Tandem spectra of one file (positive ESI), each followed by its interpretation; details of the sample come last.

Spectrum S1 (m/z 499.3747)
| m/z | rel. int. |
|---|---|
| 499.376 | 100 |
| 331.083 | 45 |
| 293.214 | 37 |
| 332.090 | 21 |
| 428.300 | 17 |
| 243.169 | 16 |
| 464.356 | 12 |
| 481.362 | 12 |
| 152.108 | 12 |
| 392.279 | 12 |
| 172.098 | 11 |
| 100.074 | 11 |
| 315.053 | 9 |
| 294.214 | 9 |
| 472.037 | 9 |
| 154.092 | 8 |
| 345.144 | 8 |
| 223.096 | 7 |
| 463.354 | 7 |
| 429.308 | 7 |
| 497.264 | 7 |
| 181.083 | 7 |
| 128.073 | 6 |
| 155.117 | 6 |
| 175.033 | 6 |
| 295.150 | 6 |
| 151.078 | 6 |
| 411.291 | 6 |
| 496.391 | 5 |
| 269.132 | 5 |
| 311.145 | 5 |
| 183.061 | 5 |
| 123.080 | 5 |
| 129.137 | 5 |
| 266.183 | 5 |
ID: Tentative composition C27H51N2O6+. A better scan would help confirm this. Retention 4.5 min.

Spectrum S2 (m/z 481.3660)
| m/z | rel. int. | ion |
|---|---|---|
| 293.212 | 100 |  |
| 481.365 | 82 | C27H49N2O5+ (precursor) |
| 463.357 | 32 | C27H47N2O4+ |
| 392.282 | 23 | C23H38NO4+ |
| 294.214 | 14 |  |
| 464.359 | 10 |  |
| 155.118 | 9 | C8H15N2O+ |
| 410.291 | 6 | C23H40NO5+ |
| 465.366 | 6 |  |
| 374.274 | 5 |  |
| 129.139 | 4 | C7H17N2+ |
ID: Tentative composition C27H49N2O5+. Retention 4.7 min.

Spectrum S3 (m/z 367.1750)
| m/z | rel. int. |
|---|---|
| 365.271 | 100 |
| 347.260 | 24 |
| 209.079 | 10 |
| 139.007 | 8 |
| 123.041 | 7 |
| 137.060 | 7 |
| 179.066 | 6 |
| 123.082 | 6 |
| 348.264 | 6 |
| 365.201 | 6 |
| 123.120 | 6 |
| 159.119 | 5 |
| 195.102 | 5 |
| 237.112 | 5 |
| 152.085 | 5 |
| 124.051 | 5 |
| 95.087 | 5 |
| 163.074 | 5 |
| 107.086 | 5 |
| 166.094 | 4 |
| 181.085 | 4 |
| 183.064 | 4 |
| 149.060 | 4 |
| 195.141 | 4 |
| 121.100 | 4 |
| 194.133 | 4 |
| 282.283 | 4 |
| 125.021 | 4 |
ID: Tentative composition C17H28NaO7+. This spectrum alone may not be enough to confirm it. Much of the strong signal is not assigned to this ion. Retention 6.6 min.

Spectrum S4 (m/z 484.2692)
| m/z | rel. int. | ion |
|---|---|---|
| 299.260 | 100 | C18H35O3+ |
| 184.075 | 34 |  |
| 155.013 | 22 |  |
| 300.262 | 21 |  |
| 173.021 | 10 | C3H10O6P+ |
| 423.189 | 10 |  |
| 312.255 | 9 | C18H34NO3+ |
| 123.045 | 8 |  |
| 295.152 | 8 |  |
| 98.985 | 7 | H4O4P+ |
| 237.114 | 7 |  |
| 181.085 | 7 |  |
| 107.087 | 6 | C8H11+ |
| 251.128 | 5 | C14H19O4+ |
| 216.987 | 5 |  |
| 296.160 | 5 |  |
| 88.042 | 5 | C3H6NO2+ |
| 225.215 | 5 |  |
| 85.101 | 4 | C6H13+ |
| 157.022 | 4 |  |
| 195.096 | 4 |  |
| 137.056 | 4 |  |
| 313.276 | 4 | C19H37O3+ |
| 482.349 | 4 |  |
| 142.050 | 4 | C6H8NO3+ |
| 109.103 | 4 | C8H13+ |
| 117.055 | 4 | C5H9O3+ |
| 379.224 | 4 | C18H36O6P+ |
| 102.061 | 4 |  |
| 255.118 | 4 |  |
ID: A weak lead: LPS 15:0, C21H42NO9P, [M+H]+. Retention 6.1 min.

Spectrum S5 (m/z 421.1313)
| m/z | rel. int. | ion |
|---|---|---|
| 361.109 | 100 | C22H17O5+ |
| 421.129 | 27 | C24H21O7+ (precursor) |
| 362.112 | 20 |  |
| 346.084 | 9 |  |
| 303.068 | 8 | C19H11O4+ |
| 317.116 | 6 | C21H17O3+ |
ID: Likely formula C24H20O7 ([M+H]+, ion C24H21O7+). Retention 5.5 min.
Candidates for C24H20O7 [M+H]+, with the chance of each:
- COc1cc2c(c3oc(-c4ccccc4)cc(=O)c13)C(=CC(C)(C)OC(C)=O)C(=O)O2, p=0.13
- Glabratephrin, CC(=O)OC1C(C)(C)OC(=O)C12COc1ccc3c(=O)cc(-c4ccccc4)oc3c12, p=0.06
- something else, p=0.81

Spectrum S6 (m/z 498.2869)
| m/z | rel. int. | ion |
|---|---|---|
| 313.276 | 100 | C19H37O3+ |
| 184.074 | 28 | C5H15NO4P+ |
| 314.279 | 24 |  |
| 155.011 | 15 | C3H8O5P+ |
| 173.022 | 12 | C3H10O6P+ |
| 326.270 | 9 | C19H36NO3+ |
| 239.239 | 9 | C16H31O+ |
| 88.040 | 7 | C3H6NO2+ |
| 98.986 | 6 | H4O4P+ |
| 95.087 | 5 | C7H11+ |
| 85.101 | 4 | C6H13+ |
ID: A weak lead: LPS 16:0, C22H44NO9P, [M+H]+. Retention 6.4 min.

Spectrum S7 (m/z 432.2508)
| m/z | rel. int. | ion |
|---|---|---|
| 389.209 | 100 | C17H35NaO6P+ |
| 176.993 | 41 | C3H7NaO5P+ |
| 123.041 | 16 |  |
| 432.246 | 9 |  |
| 123.082 | 8 | C8H11O+ |
| 209.079 | 7 |  |
| 390.211 | 7 |  |
| 146.000 | 6 |  |
| 120.967 | 6 |  |
| 405.171 | 6 |  |
| 221.117 | 6 |  |
| 119.087 | 5 | C9H11+ |
| 375.245 | 5 |  |
| 131.085 | 5 |  |
| 161.132 | 4 |  |
| 137.058 | 4 |  |
| 309.253 | 4 |  |
ID: Probably LPE O-14:1, C19H40NO6P, as [M+Na]+. Retention 6.0 min.

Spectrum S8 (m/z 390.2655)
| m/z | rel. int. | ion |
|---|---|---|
| 390.266 | 100 | C23H36NO4+ (precursor) |
| 272.202 | 27 | C18H26NO+ |
| 290.212 | 14 | C18H28NO2+ |
| 291.213 | 6 |  |
| 273.206 | 4 |  |
| 337.075 | 3 |  |
| 221.115 | 3 |  |
| 281.055 | 3 |  |
ID: Likely formula C23H35NO4 ([M+H]+, ion C23H36NO4+). Retention 4.5 min.

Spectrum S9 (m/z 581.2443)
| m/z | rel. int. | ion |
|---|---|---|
| 581.244 | 100 | C33H33N4O6+ (precursor) |
| 508.216 | 14 | C32H30NO5+ |
| 509.219 | 8 | C30H29N4O4+ |
| 563.239 | 3 | C33H31N4O5+ |
| 408.230 | 3 |  |
| 553.243 | 3 | C32H33N4O5+ |
| 521.227 | 3 | C31H29N4O4+ |
| 434.211 | 2 |  |
| 554.253 | 2 |  |
| 522.232 | 2 |  |
| 452.235 | 2 | C29H30N3O2+ |
| 465.233 | 2 |  |
| 564.237 | 2 |  |
| 510.223 | 2 |  |
| 484.216 | 1 | C30H30NO5+ |
| 565.255 | 1 |  |
| 293.134 | 1 | C23H17+ |
| 416.203 | 1 |  |
| 525.254 | 1 | C31H33N4O4+ |
| 311.148 | 1 |  |
| 209.081 | 1 |  |
| 309.136 | 1 |  |
| 579.267 | 1 |  |
| 181.084 | 1 |  |
| 534.227 | 1 |  |
| 269.139 | 1 |  |
| 409.189 | 1 |  |
| 207.105 | 1 |  |
| 535.243 | 1 | C32H31N4O4+ |
| 197.077 | 1 |  |
| 281.101 | 1 | C14H17O6+ |
| 493.195 | 1 | C29H25N4O4+ |
| 255.150 | 1 |  |
| 409.231 | 1 |  |
| 476.224 | 1 |  |
| 511.227 | 1 | C31H31N2O5+ |
ID: Tentative composition C33H33N4O6+. A better scan would help confirm this. Retention 6.4 min.
Candidates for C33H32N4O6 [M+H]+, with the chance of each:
- CCC1=C(C)c2cc3nc(cc4[nH]c(c5c6[nH]c(cc1n2)c(C)c6OC(=O)C5=O)C(CCC(=O)O)C4C)C(C)=C3C1CO1 (in silico), p=0.07
- CCC1=C(C)c2cc3nc(cc4[nH]c(c5c6[nH]c(cc1n2)c(C)c6C(=O)OC5=O)C(CCC(=O)O)C4C)C(C)=C3C(C)=O, p=0.04
- C=CC1=C(C)c2nc1cc1nc(cc3[nH]c(cc4[nH]c(c(C)c4CCC(=O)O)c2C(=O)O)c(C(=O)O)c3C)C(CC)=C1C, p=0.03
- something else, p=0.86

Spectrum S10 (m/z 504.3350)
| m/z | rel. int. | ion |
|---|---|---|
| 504.335 | 100 | C27H47NNaO6+ (precursor) |
| 386.274 | 11 | C24H36NO3+ |
| 123.044 | 9 |  |
| 404.281 | 8 |  |
| 197.045 | 4 |  |
| 123.080 | 3 |  |
| 295.152 | 3 | C14H24NaO5+ |
| 197.076 | 3 |  |
| 405.290 | 3 |  |
| 275.118 | 3 |  |
| 245.079 | 3 | C12H14NaO4+ |
| 137.059 | 3 |  |
| 368.265 | 3 | C24H34NO2+ |
ID: Tentative composition C27H47NNaO6+. A better scan would help confirm this. Retention 4.8 min.

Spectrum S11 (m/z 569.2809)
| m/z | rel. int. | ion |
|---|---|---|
| 569.282 | 100 | C33H37N4O5+ (precursor) |
| 567.268 | 14 |  |
| 137.058 | 7 |  |
| 237.113 | 6 |  |
| 123.042 | 5 |  |
| 209.084 | 5 |  |
| 177.091 | 4 | C11H13O2+ |
| 539.222 | 4 |  |
| 253.102 | 4 | C20H13+ |
| 223.098 | 4 |  |
| 197.079 | 3 |  |
| 157.020 | 3 |  |
| 397.203 | 3 |  |
| 163.078 | 3 |  |
| 181.085 | 3 |  |
| 295.148 | 3 |  |
| 277.142 | 3 | C16H21O4+ |
| 179.067 | 3 |  |
| 497.294 | 3 | C31H37N4O2+ |
| 539.281 | 3 |  |
| 552.268 | 3 |  |
| 523.234 | 3 | C31H31N4O4+ |
| 267.124 | 3 |  |
| 313.275 | 2 |  |
| 567.345 | 2 |  |
| 323.150 | 2 | C18H19N4O2+ |
| 249.110 | 2 |  |
| 553.281 | 2 |  |
| 195.100 | 2 |  |
| 279.122 | 2 | C15H19O5+ |
| 307.121 | 2 |  |
| 123.079 | 2 |  |
| 131.071 | 2 | C6H11O3+ |
| 541.239 | 2 |  |
| 239.128 | 2 |  |
| 495.237 | 2 | C30H31N4O3+ |
ID: Tentative composition C33H37N4O5+. A better scan would help confirm this. Retention 6.4 min.
Candidates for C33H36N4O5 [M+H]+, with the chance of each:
- C=CC1C2=Cc3[nH]c(c(CCC(=O)O)c3C)C=c3[nH]c(c(C)c3CCC(=O)O)=Cc3[nH]c(c(=CO)c3C)=CC(=C1C)N2, p=0.18
- C=Cc1c2[nH]c(c1C)C=C1NC(Cc3[nH]c(c(CCC(=O)O)c3C)C=c3[nH]c(c(C)c3CCC(=O)O)=C2)C(C)=C1C=O, p=0.07
- CCC1(C)C(=O)c2cc3[nH]c(cc4nc(c5c6[nH]c(cc1n2)c(C)c6C(=O)C5)C(CCC(=O)OC)C4C)c(C)c3CO, p=0.04
- C=Cc1c2[nH]c(c1C)C=c1[nH]c(c(CCC(=O)O)c1C)=Cc1[nH]c(c(C)c1CCC(=O)O)C=c1[nH]c(c(C)c1CO)=C2, p=0.03
- C=CC1=C(C)C2NC1=Cc1[nH]c(c(CCC(=O)O)c1C)C=c1[nH]c(c(C)c1CCC(=O)O)=Cc1[nH]c(c(C=C)c1C)O2, p=0.03
- something else, p=0.65

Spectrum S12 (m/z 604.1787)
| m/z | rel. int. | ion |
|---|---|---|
| 604.179 | 100 | C29H24F6N5O3+ (precursor) |
| 564.144 | 26 | C26H20F6N5O3+ |
| 545.166 | 19 |  |
| 565.148 | 10 |  |
| 197.080 | 8 |  |
| 602.180 | 8 |  |
| 546.168 | 7 |  |
| 137.058 | 7 |  |
| 589.151 | 7 |  |
| 239.129 | 5 |  |
| 123.046 | 5 |  |
| 505.130 | 5 |  |
| 209.078 | 5 |  |
| 191.072 | 4 |  |
| 149.093 | 4 | C5H13N2O3+ |
| 590.157 | 4 |  |
| 175.030 | 4 |  |
| 183.068 | 4 |  |
| 329.162 | 4 |  |
| 181.082 | 4 |  |
| 549.166 | 4 | C28H23F6N2O3+ |
| 369.187 | 4 |  |
| 153.025 | 4 |  |
| 267.124 | 3 |  |
| 195.100 | 3 |  |
| 165.050 | 3 | C10H7F2+ |
| 275.107 | 3 |  |
| 543.188 | 3 | C28H24F5N4O2+ |
| 339.176 | 3 |  |
| 177.126 | 3 | C7H17N2O3+ |
| 381.189 | 3 |  |
| 129.105 | 3 | C6H13N2O+ |
| 602.299 | 3 |  |
ID: Tentative composition C29H24F6N5O3+. A better scan would help confirm this. Retention 5.0 min.
Candidates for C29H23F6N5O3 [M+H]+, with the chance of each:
- Atogepant, CC1C(c2c(F)ccc(F)c2F)CC(NC(=O)c2cnc3c(c2)CC2(C3)C(=O)Nc3ncccc32)C(=O)N1CC(F)(F)F, p=0.20
- something else, p=0.80

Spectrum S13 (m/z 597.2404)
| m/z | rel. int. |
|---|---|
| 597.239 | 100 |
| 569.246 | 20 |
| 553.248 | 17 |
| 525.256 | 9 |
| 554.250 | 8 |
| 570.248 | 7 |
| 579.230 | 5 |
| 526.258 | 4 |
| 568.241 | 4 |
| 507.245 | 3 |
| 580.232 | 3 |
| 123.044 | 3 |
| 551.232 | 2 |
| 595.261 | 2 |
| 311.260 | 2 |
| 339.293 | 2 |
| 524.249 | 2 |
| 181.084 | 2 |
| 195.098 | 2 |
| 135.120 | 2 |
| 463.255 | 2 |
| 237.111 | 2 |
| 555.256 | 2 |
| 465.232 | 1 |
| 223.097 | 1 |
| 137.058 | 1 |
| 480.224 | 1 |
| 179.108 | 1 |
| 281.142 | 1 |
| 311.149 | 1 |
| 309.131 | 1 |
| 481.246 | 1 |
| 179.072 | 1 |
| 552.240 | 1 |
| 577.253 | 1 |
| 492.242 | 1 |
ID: Losses from the precursor: H2O to 579.230, CO to 569.246, CO2 to 553.248, CH2O2 to 551.232. Retention 6.5 min.

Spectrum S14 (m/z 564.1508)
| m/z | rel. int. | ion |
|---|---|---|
| 564.147 | 100 | C29H26NO11+ (precursor) |
| 505.135 | 44 |  |
| 520.123 | 21 | C27H22NO10+ |
| 562.147 | 17 |  |
| 506.141 | 16 |  |
| 123.042 | 11 |  |
| 521.123 | 9 |  |
| 197.081 | 8 |  |
| 181.084 | 7 |  |
| 237.111 | 7 |  |
| 295.155 | 7 |  |
| 139.007 | 6 |  |
| 561.338 | 6 |  |
| 503.180 | 5 |  |
| 476.133 | 5 | C26H22NO8+ |
| 168.074 | 5 |  |
| 507.153 | 5 |  |
| 225.082 | 5 |  |
| 331.088 | 5 |  |
ID: Tentative composition C29H26NO11+. Another ion of the same compound would help confirm this. Retention 5.0 min.

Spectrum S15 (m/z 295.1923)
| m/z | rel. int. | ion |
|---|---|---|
| 137.060 | 100 |  |
| 138.063 | 21 |  |
| 81.071 | 14 | C6H9+ |
| 277.264 | 12 |  |
| 293.256 | 11 |  |
| 125.061 | 9 | C7H9O2+ |
| 109.067 | 8 | C7H9O+ |
| 161.099 | 8 | C11H13O+ |
| 133.100 | 8 | C10H13+ |
| 111.045 | 6 | C6H7O2+ |
| 181.085 | 6 |  |
| 231.175 | 5 | C16H23O+ |
| 105.071 | 5 | C8H9+ |
| 147.118 | 5 | C11H15+ |
| 163.113 | 4 | C11H15O+ |
| 135.117 | 4 | C10H15+ |
ID: Likely formula C17H26O4 ([M+H]+, ion C17H27O4+). Retention 6.0 min.

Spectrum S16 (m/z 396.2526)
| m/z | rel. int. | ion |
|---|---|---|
| 224.238 | 100 | C15H30N+ |
| 242.248 | 24 | C15H32NO+ |
| 225.242 | 13 |  |
| 98.985 | 8 | H4O4P+ |
| 123.090 | 8 |  |
| 268.264 | 7 | C17H34NO+ |
| 243.251 | 7 |  |
| 394.313 | 6 |  |
| 155.006 | 5 |  |
| 121.101 | 5 | C9H13+ |
| 396.247 | 5 |  |
| 209.078 | 5 |  |
ID: Likely formula C18H38NO6P ([M+H]+, ion C18H39NO6P+). Retention 5.7 min.

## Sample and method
Sample origin: Ceratotherium simum simum
Acquired on: maXis
Preparation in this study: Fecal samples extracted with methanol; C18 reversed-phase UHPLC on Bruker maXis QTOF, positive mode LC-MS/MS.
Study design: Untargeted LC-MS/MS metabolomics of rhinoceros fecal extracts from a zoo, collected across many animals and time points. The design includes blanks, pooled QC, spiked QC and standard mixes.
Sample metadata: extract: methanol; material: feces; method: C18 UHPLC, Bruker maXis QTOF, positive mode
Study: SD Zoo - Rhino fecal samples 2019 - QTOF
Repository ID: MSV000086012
